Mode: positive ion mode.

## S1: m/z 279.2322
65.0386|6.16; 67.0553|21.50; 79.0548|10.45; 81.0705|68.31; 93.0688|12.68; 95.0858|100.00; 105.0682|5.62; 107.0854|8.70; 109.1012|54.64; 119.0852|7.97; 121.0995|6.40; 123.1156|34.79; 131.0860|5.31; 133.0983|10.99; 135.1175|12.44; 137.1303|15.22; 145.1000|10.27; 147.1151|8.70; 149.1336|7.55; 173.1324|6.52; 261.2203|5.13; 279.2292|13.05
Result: Likely the lipid FA 18:3 (C18H30O2, [M+H]+). Eluted at 8.1 min.
Fragment ions: 65.0386 = C5H5+; 67.0553 = C5H7+; 79.0548 = C6H7+; 81.0705 = C6H9+ loss of C12H22O2; 95.0858 = C7H11+ loss of C11H20O2; 107.0854 = C8H11+ loss of C10H20O2; 109.1012 = C8H13+ loss of C10H18O2; 119.0852 = C9H11+ loss of C9H20O2; 131.0860 = C10H11+ loss of C8H20O2; 135.1175 = C10H15+ loss of C8H16O2; 149.1336 = C11H17+ loss of C7H14O2; 279.2292 = precursor

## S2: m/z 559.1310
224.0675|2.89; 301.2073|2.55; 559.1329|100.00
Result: Reads as siloxane background ion. This scan alone may not settle the call. Eluted at 8.9 min.

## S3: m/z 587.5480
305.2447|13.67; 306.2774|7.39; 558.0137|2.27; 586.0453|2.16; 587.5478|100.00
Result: Tentatively N-[2-(hexadecanoylamino)ethyl]octadecanamide, CCCCCCCCCCCCCCCCCC(=O)NCCNC(=O)CCCCCCCCCCCCCCC or a related isomer (C36H72N2O2, [M+Na]+). Another ion of the same compound would help confirm this. Eluted at 9.0 min.
Fragment ions: 305.2447 = C18H34NaO2+; 306.2774 = C18H37NNaO+; 587.5478 = precursor

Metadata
Source given for the study: food metagenome
Acquired on: maXis
Study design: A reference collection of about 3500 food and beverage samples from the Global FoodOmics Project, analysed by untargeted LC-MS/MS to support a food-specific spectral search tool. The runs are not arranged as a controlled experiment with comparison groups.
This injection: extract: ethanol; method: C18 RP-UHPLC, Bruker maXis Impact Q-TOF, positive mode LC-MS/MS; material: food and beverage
Project: Global Foodomics dataset 3500
Keywords: food
